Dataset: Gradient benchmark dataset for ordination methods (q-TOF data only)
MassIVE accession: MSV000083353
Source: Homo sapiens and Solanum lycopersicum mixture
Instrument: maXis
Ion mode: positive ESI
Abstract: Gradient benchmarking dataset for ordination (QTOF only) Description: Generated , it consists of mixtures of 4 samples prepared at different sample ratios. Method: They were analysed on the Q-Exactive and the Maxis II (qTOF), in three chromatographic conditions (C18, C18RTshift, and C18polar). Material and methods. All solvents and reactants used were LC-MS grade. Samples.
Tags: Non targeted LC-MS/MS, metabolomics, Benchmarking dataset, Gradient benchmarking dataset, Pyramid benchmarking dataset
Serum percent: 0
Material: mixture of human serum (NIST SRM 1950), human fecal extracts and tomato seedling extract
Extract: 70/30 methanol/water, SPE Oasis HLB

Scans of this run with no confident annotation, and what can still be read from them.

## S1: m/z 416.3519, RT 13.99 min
94.0648, 22 C6H8N+
96.0870, 6
106.0662, 8 C7H8N+
108.0806, 8 C7H10N+
120.0471, 7
136.1084, 11
137.1182, 5
138.0547, 65 C7H8NO2+
139.0578, 8
148.1139, 10
150.1314, 15
151.0727, 9
162.1281, 9 C11H16N+
174.1325, 6
178.0904, 6
182.1191, 13
190.1639, 8
194.1173, 94 C11H16NO2+
195.1264, 13 C11H17NO2+•
202.1676, 6
204.1753, 10 C14H22N+
216.1750, 7 C15H22N+
234.1532, 9
236.1655, 6 C14H22NO2+ (C13H24 lost)
248.1658, 9 C15H22NO2+ (C12H24 lost)
286.2578, 8
314.2897, 9
315.2935, 7
328.3017, 10 C23H38N+ (C4H8O2 lost)
329.2908, 6
360.2888, 8 C23H38NO2+ (C4H8 lost)
370.3088, 8
370.3458, 26 C26H44N+ (CH2O2 lost)
371.1827, 6
371.3529, 10
416.3533, 100 precursor
What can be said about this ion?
Ion C27H46NO2+, likely [M+H]+ of C27H45NO2; structure open. Estimated probability 0.75.

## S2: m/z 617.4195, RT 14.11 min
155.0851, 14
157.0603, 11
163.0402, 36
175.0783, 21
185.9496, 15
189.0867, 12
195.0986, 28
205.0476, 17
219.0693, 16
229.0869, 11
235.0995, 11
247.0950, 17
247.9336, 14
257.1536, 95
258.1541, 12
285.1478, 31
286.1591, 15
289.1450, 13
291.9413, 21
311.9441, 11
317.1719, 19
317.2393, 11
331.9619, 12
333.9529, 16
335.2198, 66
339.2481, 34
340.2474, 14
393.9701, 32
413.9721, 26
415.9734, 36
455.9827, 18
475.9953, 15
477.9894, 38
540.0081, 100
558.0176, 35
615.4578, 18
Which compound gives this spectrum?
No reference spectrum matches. No formula scored well. By mass alone: 157.0603 C6H9N2O3+, 155.0851 C12H11+.

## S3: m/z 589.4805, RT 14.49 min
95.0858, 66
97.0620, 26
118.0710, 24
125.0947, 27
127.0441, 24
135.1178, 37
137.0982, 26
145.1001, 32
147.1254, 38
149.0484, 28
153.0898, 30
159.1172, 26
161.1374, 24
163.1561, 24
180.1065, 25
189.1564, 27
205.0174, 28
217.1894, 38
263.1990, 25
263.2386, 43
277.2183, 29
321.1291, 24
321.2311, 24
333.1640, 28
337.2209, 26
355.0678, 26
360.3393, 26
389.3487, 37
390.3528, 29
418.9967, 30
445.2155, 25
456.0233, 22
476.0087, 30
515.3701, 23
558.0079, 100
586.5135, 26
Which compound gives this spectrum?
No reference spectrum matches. No formula scored well. By mass alone: 163.1561 C6H19N4O+, 159.1172 C12H15+, 95.0858 C7H11+.
